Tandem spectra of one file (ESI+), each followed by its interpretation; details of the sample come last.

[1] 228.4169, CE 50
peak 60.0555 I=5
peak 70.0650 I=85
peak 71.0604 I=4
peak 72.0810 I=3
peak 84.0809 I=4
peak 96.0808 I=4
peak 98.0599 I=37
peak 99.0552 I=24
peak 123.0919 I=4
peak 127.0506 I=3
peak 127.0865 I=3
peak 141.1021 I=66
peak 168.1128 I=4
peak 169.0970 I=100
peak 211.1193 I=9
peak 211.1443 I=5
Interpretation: Unassigned. The spectrum may be mixed. Elutes at 6.8 min.

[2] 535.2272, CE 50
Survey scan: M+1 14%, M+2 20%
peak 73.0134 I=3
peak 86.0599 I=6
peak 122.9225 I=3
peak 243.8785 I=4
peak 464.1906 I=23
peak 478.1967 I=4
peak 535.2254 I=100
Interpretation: [M+K]+ of C22H36N6O7; a weak lead is CC(NC(=O)C1CCCN1C(=O)CNC(=O)C(NC(=O)C1CCCN1C(=O)CN)C(C)C)C(=O)O or something close to it. Likely class: Polypeptides. Another ion of the same compound would help confirm this. Elutes at 6.8 min.
Annotated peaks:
  535.2254 C22H36KN6O7+ (precursor)
  464.1906 C19H31KN5O6+ loss of C3H5NO
  86.0599 C4H8NO+

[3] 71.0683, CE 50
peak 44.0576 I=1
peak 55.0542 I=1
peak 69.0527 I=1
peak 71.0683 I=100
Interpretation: The ion is C4H8N+. The selected precursor is its M+1 isotope peak. Elutes at 6.8 min.

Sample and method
Species: Escherichia coli
Instrument: Thermo Orbitrap Exploris 240
Dose: 4x MIC
Material: culture supernatant
Strain: clinical isolate
Time: 2 h
Data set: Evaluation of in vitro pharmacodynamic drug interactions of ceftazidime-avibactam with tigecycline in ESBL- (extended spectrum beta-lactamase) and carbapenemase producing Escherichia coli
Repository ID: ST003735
